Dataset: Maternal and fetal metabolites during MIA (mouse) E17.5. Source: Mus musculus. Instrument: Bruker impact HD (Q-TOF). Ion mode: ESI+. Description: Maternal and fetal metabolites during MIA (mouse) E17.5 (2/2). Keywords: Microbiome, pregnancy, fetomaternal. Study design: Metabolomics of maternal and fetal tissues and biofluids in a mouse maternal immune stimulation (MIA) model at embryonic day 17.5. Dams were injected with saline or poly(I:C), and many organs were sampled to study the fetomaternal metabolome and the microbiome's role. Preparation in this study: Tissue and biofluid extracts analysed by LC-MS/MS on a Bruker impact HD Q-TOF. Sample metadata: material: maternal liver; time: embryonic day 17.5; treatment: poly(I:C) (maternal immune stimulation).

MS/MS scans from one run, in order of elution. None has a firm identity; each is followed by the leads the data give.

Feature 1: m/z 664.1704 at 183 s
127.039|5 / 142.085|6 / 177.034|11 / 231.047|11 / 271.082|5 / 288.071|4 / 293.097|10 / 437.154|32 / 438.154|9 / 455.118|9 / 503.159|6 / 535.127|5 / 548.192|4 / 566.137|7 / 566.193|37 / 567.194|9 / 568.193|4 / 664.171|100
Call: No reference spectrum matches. No formula scored well. Neutral losses: H3PO4 to 566.193, C5H7NO3 to 535.127.

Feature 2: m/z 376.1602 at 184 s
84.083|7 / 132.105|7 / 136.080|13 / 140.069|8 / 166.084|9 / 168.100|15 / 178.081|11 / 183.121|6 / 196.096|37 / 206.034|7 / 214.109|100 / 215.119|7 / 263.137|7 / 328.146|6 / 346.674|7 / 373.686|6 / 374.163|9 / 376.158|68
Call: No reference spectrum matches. No formula scored well. Neutral losses: C6H10O5 to 214.109, C6H12O6 to 196.096.

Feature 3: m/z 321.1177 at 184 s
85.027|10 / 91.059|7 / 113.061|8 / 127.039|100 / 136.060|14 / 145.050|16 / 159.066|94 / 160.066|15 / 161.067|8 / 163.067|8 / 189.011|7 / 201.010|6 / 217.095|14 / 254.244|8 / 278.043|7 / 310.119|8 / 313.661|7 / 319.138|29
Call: Likely formula C13H20O9 ([M+H]+, ion C13H21O9+). (p = 0.79).
Peak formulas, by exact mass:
- 159.066 C7H11O4+
- 145.050 C6H9O4+
- 127.039 C6H7O3+

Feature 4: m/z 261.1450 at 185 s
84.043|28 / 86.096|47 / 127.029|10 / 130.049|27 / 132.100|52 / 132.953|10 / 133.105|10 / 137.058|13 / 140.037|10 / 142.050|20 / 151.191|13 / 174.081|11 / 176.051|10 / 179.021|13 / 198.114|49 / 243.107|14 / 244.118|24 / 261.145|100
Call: Composition C11H21N2O5+; not identified further.

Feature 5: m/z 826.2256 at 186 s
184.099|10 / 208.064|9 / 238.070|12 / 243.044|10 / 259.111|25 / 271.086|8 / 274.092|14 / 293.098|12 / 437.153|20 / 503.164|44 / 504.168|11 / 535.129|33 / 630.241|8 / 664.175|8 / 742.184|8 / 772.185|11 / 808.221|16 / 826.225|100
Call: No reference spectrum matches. No formula scored well. Neutral losses: H2O to 808.221, C6H10O5 to 664.175.

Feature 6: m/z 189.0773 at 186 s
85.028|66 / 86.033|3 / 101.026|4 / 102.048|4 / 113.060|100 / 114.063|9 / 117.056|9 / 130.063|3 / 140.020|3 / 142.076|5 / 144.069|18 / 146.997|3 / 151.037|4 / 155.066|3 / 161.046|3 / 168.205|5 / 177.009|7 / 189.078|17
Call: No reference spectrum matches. Ranked ion formulas (unconfirmed): C9H9N4O+ (46% of fragment height); C8H13O5+ (47% of fragment height).

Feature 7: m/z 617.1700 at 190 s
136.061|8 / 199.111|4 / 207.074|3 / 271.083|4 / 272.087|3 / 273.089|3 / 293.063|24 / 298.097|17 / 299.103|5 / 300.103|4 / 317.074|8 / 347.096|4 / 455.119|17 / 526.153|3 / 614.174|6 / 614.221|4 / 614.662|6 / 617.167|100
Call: Tentative composition C24H34NaO17+. (p = 0.57).
Peak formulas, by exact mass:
- 617.167 C24H34NaO17+ (precursor)
- 317.074 C9H17O12+
- 293.063 C12H14NaO7+
- 271.083 C12H15O7+

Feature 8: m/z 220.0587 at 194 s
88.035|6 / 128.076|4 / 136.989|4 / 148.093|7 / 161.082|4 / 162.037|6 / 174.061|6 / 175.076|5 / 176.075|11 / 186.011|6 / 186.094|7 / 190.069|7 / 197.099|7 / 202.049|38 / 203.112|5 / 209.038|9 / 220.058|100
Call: Composition C9H11NNaO4+; not identified further. Another ion of the same compound would help confirm this.

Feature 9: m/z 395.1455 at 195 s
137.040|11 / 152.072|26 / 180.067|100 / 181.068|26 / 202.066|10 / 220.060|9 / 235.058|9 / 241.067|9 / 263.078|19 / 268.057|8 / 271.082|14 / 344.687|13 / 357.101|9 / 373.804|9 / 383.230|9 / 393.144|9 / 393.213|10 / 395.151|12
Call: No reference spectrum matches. No formula scored well. Low-mass fragments fit 152.072 C8H10NO2+.

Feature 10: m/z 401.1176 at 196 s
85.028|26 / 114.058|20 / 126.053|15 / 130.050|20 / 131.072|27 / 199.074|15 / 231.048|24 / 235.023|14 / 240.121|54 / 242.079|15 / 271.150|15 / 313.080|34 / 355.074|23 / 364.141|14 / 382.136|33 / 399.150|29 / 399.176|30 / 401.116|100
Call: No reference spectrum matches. No formula scored well. Neutral losses: C2H6O to 355.074. Low-mass fragments fit 130.050 C5H8NO3+, 85.028 C4H5O2+.

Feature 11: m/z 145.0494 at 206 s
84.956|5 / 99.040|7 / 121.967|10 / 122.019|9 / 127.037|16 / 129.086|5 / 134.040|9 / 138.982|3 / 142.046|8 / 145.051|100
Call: Tentative composition C6H9O4+.

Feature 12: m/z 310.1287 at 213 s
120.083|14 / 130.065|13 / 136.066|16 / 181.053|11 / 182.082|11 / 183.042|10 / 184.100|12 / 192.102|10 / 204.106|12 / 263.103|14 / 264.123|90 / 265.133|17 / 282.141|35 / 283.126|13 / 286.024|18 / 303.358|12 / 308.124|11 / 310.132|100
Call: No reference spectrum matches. No formula scored well. Neutral losses: CH2O2 to 264.123, C6H12O6 to 130.065. Low-mass fragments fit 130.065 C9H8N+.

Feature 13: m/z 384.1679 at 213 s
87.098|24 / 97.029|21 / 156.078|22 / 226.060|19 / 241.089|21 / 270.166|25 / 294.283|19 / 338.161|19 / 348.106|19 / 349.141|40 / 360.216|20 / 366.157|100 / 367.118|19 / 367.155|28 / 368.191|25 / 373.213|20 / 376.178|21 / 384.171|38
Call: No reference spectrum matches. No formula scored well. Neutral losses: H2O to 366.157, CH2O2 to 338.161. Low-mass fragments fit 97.029 C5H5O2+.

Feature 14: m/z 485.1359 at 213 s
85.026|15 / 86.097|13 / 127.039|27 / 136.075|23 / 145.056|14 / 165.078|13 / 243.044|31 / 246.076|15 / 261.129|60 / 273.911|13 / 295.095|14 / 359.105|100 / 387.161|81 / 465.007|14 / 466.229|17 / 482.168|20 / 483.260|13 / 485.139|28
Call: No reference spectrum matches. No formula scored well. Neutral losses: H3PO4 to 387.161. Low-mass fragments fit 86.097 C5H12N+.

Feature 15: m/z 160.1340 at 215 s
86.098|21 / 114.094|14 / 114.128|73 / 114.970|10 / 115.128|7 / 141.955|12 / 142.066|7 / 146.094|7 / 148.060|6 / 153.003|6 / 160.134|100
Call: Composition C8H18NO2+; not identified further. A better scan would help confirm this. (p = 0.97).
Peak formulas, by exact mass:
- 160.134 C8H18NO2+ (precursor)
- 114.128 C7H16N+ (loss of CH2O2)

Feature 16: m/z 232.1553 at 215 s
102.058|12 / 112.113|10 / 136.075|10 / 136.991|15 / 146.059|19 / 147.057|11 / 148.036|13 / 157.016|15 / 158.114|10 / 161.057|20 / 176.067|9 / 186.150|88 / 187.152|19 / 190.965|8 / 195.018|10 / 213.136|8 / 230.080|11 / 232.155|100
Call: Tentative composition C11H22NO4+.

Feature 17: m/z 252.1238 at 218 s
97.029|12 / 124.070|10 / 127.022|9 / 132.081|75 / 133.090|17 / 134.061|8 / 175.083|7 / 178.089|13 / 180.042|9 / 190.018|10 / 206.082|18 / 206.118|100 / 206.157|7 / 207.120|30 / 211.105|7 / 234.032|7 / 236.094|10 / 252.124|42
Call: Likely formula C13H17NO4 ([M+H]+, ion C13H18NO4+). (p = 0.82).
Peak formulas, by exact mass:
- 252.124 C13H18NO4+ (precursor)
- 206.118 C12H16NO2+ (loss of CH2O2)
- 206.082 C11H12NO3+ (loss of C2H6O)
- 134.061 C8H8NO+
- 132.081 C9H10N+
- 97.029 C5H5O2+

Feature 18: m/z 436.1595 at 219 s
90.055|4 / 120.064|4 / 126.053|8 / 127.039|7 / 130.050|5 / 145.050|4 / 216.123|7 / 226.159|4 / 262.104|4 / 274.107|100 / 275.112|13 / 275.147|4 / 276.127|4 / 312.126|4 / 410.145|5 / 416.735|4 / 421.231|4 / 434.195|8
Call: Tentative composition C21H26NO9+. (p = 0.88).
Peak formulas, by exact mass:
- 410.145 C19H24NO9+ (loss of C2H2)
- 274.107 C15H16NO4+
- 226.159 C16H20N+
- 216.123 C10H18NO4+
- 145.050 C6H9O4+
- 130.050 C5H8NO3+
- 127.039 C6H7O3+

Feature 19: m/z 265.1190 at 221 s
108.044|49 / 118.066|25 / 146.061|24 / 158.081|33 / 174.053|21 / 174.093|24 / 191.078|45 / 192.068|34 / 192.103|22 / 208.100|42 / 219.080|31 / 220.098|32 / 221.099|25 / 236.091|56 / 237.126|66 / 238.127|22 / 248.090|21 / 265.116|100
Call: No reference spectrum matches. Ranked ion formulas (unconfirmed): C13H17N2O4+ (66% of fragment height). If right, neutral C13H16N2O4, [M+H]+. Assuming C13H17N2O4+: fragment formulas: 248.090 C13H14NO4+, 237.126 C12H17N2O3+, 236.091 C12H14NO4+, 220.098 C12H14NO3+, 192.103 C11H14NO2+, 174.093 C11H12NO+, 158.081 C7H12NO3+, 146.061 C9H8NO+, 118.066 C8H8N+, 108.044 C6H6NO+. Neutral losses: CO to 237.126, CH3NO to 220.098.

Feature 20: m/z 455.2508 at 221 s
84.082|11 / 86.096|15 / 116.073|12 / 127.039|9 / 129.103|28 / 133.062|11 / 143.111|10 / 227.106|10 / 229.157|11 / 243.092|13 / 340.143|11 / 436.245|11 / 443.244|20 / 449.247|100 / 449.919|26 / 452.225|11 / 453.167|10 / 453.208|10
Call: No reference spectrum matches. No formula scored well. Low-mass fragments fit 86.096 C5H12N+, 84.082 C5H10N+.

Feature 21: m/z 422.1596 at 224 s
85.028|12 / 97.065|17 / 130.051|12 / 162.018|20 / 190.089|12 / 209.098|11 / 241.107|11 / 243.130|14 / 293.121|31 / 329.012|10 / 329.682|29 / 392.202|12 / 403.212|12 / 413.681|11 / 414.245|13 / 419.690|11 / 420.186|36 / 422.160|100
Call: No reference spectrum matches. No formula scored well. Low-mass fragments fit 130.051 C5H8NO3+.

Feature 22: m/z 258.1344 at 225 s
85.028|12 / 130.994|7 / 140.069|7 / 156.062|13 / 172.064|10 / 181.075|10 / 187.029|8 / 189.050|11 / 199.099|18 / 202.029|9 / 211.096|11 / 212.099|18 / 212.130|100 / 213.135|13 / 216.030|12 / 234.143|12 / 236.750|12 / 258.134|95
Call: Tentative composition C12H20NO5+. (p = 0.80).
Peak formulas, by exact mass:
- 258.134 C12H20NO5+ (precursor)
- 212.130 C11H18NO3+ (loss of CH2O2)
- 211.096 C11H15O4+ (loss of CH5NO)
- 85.028 C4H5O2+

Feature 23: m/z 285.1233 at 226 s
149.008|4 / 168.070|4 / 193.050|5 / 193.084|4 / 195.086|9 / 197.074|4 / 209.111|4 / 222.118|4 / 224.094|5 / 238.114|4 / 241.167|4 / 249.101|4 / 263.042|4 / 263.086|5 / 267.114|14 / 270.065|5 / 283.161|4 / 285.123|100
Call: Likely formula C16H16N2O3 ([M+H]+, ion C16H17N2O3+).

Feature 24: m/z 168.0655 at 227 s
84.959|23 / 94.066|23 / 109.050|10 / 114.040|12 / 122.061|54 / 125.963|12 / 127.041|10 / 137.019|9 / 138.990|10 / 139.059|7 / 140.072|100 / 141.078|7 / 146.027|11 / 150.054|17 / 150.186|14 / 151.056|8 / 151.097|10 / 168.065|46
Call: Likely formula C8H9NO3 ([M+H]+, ion C8H10NO3+).

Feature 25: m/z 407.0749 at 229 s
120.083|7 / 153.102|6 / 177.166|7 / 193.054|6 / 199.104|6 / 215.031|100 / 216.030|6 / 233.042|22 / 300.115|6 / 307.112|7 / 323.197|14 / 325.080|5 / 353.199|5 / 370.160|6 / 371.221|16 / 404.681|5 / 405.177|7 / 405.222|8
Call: Tentative composition C20H16NaO8+. (p = 0.50).
Peak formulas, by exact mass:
- 233.042 C10H10NaO5+
- 215.031 C10H8NaO4+
